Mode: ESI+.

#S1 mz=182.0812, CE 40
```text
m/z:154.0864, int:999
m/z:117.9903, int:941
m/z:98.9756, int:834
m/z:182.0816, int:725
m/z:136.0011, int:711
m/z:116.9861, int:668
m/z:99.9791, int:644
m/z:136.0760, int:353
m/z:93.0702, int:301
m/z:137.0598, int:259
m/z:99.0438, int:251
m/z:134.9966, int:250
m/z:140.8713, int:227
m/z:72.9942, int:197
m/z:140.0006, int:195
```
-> Best ion formula, uncertain: C9H12NO3+. A better scan would help confirm this. Much of the strong signal is not assigned to this ion. The spectrum may be mixed. Elutes at 5.6 min.

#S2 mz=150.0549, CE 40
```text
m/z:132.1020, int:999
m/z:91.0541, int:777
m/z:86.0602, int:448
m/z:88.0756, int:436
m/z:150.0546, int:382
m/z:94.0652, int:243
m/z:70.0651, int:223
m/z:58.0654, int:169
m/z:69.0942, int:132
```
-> Composition C8H8NO2+; not identified further. The spectrum may be mixed. Elutes at 5.6 min.

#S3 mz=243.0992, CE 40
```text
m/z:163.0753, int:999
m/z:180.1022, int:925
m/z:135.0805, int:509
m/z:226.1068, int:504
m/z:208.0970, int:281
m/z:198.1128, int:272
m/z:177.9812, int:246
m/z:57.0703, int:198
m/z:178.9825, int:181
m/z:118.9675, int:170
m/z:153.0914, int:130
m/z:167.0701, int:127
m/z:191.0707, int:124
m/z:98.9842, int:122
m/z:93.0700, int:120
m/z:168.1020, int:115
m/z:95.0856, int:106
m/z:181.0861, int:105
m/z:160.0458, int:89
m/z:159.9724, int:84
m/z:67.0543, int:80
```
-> Ion C8H20O6P+, likely [M+H]+ of C8H19O6P; structure open. Much of the strong signal is not assigned to this ion. The spectrum may be mixed. Elutes at 5.6 min.

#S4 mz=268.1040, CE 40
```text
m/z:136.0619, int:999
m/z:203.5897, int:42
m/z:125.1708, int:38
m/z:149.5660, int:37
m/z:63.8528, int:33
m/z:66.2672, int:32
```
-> Composition C10H14N5O4+; not identified further. A better scan would help confirm this. Elutes at 5.8 min.
Structure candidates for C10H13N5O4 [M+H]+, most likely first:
Adenosine, Nc1ncnc2c1ncn2C1OC(CO)C(O)C1O (24%)
2-(hydroxymethyl)-5-(2-imino-1H-purin-9-yl)oxolane-3,4-diol, N=c1nc2c(c[nH]1)ncn2C1OC(CO)C(O)C1O (5%)
none of these (71%)
Peak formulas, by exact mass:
136.0619: C5H6N5+

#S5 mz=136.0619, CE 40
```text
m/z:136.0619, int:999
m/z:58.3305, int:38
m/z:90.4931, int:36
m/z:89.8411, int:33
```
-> Composition C5H6N5+; not identified further. A better scan would help confirm this. Elutes at 6.0 min.

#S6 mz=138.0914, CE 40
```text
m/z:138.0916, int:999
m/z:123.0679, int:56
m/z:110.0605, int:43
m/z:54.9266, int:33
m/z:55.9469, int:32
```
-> Ion C8H12NO+, likely [M+H]+ of C8H11NO; structure open. Elutes at 5.5 min.
Structure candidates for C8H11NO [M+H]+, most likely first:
2-Ethyl-3-hydroxy-6-methylpyridine, CCc1nc(C)ccc1O (48%)
2-methyl-6-(methylamino)phenol, CNc1cccc(C)c1O (5%)
4-Dimethylaminophenol, CN(C)c1ccc(O)cc1 (5%)
none of these (42%)
Peak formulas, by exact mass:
138.0916: precursor
123.0679: C7H9NO+•
110.0605: C6H8NO+ loss of C2H4

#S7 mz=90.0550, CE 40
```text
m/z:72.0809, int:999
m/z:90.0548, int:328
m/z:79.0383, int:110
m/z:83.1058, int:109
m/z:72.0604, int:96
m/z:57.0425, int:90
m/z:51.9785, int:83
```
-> Best ion formula, uncertain: C3H8NO2+. Much of the strong signal is not assigned to this ion. Elutes at 5.7 min.

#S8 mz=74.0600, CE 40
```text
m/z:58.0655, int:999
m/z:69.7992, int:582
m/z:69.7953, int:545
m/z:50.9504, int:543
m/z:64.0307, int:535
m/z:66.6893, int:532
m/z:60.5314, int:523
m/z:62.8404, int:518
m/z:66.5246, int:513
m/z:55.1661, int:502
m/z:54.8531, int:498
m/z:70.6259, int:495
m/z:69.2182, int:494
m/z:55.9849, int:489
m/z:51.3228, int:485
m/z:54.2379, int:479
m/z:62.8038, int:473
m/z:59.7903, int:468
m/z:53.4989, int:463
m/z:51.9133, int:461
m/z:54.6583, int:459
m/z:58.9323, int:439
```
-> Composition C3H8NO+; not identified further. Much of the strong signal is not assigned to this ion. Elutes at 6.2 min.

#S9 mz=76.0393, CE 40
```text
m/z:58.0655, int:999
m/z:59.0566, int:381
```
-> Composition C2H6NO2+; not identified further. A better scan would help confirm this. Much of the strong signal is not assigned to this ion. Elutes at 5.6 min.

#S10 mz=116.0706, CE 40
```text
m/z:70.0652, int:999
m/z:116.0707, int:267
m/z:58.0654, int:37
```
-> [M+H]+ of C5H9NO2; probably Proline, O=C(O)C1CCCN1 or a near isomer. Class: Carboxylic acids and derivatives. Elutes at 5.5 min.
Structure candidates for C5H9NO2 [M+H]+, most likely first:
Proline, O=C(O)C1CCCN1 (49%)
none of these (51%)
Peak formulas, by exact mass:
116.0707: precursor
70.0652: C4H8N+ loss of CH2O2

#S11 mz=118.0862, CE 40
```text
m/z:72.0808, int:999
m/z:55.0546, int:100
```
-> Composition C5H12NO2+; not identified further. Class: Carboxylic acids and derivatives. Elutes at 6.1 min.
Peak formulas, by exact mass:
72.0808: C4H10N+ loss of CH2O2
55.0546: C4H7+ loss of CH5NO2

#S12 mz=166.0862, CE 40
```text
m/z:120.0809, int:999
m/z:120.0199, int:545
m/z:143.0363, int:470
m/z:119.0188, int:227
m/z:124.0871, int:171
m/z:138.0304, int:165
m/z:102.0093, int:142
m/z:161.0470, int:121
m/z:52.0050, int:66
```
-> Precursor loses CH2O2 to 120.0809. By mass alone: 124.0871 C6H10N3+, 120.0809 C8H10N+. Commonly read as 120.0809 (phenylalanine immonium), though other structures fit. The spectrum may be mixed. Elutes at 5.9 min.

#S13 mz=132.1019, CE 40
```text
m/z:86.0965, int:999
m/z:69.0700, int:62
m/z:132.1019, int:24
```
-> [M+H]+ of C6H13NO2; a weak lead is Isoleucine, CCC(C)C(N)C(=O)O or something close to it. Class: Carboxylic acids and derivatives. Elutes at 5.6 min.
Structure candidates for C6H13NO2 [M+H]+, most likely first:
Isoleucine, CCC(C)C(N)C(=O)O (32%)
Leucine, CC(C)CC(N)C(=O)O (9%)
Norleucine, CCCCC(N)C(=O)O (3%)
none of these (56%)
Peak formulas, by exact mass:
132.1019: precursor
86.0965: C5H12N+ loss of CH2O2
69.0700: C5H9+ loss of CH5NO2

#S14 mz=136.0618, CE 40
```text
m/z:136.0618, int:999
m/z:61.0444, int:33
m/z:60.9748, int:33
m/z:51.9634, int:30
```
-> Best ion formula, uncertain: C5H6N5+. Elutes at 5.8 min.

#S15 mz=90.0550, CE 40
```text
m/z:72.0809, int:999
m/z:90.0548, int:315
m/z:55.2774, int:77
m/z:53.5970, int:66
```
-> Composition C3H8NO2+; not identified further. A better scan would help confirm this. Much of the strong signal is not assigned to this ion. Elutes at 5.9 min.

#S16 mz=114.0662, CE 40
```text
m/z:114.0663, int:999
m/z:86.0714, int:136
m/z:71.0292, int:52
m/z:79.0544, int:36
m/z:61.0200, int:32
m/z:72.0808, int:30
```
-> Ion C4H8N3O+, likely [M+H]+ of C4H7N3O; structure open. Elutes at 5.5 min.

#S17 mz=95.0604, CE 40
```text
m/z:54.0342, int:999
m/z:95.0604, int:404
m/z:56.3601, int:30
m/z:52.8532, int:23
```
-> Composition C5H7N2+; not identified further. A better scan would help confirm this. Elutes at 6.0 min.
Peak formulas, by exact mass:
95.0604: precursor
54.0342: C3H4N+ loss of C2H3N

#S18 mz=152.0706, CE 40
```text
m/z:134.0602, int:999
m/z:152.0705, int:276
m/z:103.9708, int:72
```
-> Ion C8H10NO2+, likely [M+H]+ of C8H9NO2; structure open. A better scan would help confirm this. Elutes at 5.7 min.
Structure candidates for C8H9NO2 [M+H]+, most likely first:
2-Amino-3-methylbenzoic acid, Cc1cccc(C(=O)O)c1N (10%)
none of these (90%)
Peak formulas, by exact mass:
152.0705: precursor
134.0602: C8H8NO+ loss of H2O

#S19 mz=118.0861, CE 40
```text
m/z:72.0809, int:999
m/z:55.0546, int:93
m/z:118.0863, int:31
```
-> Composition C5H12NO2+; not identified further. Class: Carboxylic acids and derivatives. Elutes at 6.5 min.
Peak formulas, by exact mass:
118.0863: precursor
72.0809: C4H10N+ loss of CH2O2
55.0546: C4H7+ loss of CH5NO2

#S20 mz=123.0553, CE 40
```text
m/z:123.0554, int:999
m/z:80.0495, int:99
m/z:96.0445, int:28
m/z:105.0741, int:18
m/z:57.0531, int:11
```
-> [M+H]+ of C6H6N2O; a weak lead is Nicotinamide, NC(=O)c1cccnc1 or something close to it. Class: Pyridines and derivatives. Elutes at 5.5 min.
Structure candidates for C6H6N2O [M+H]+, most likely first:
Nicotinamide, NC(=O)c1cccnc1 (45%)
Isonicotinamide, NC(=O)c1ccncc1 (3%)
none of these (52%)
Peak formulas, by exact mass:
123.0554: precursor
96.0445: C5H6NO+ loss of HCN
80.0495: C5H6N+ loss of HNCO

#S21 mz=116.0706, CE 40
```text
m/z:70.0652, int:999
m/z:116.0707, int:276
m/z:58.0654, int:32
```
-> [M+H]+ of C5H9NO2; probably Proline, O=C(O)C1CCCN1 or a near isomer. Class: Carboxylic acids and derivatives. Elutes at 5.7 min.
Structure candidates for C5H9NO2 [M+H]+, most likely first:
Proline, O=C(O)C1CCCN1 (49%)
none of these (51%)
Peak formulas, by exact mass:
116.0707: precursor
70.0652: C4H8N+ loss of CH2O2

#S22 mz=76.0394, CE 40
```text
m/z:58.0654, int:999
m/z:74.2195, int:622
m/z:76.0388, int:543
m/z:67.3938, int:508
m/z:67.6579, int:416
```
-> Best ion formula, uncertain: C2H6NO2+. A better scan would help confirm this. Much of the strong signal is not assigned to this ion. The spectrum may be mixed. Elutes at 5.8 min.

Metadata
Sample origin: Mus musculus
Acquired on: Thermo Q Exactive Plus Orbitrap
Study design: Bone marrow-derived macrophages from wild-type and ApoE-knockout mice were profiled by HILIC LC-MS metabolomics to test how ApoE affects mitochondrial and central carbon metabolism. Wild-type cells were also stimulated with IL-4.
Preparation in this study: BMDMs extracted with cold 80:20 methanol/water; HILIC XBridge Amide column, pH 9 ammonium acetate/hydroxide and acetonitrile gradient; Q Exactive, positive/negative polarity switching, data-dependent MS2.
Genotype: wild type
Material: bone marrow-derived macrophages
Treatment: untreated
This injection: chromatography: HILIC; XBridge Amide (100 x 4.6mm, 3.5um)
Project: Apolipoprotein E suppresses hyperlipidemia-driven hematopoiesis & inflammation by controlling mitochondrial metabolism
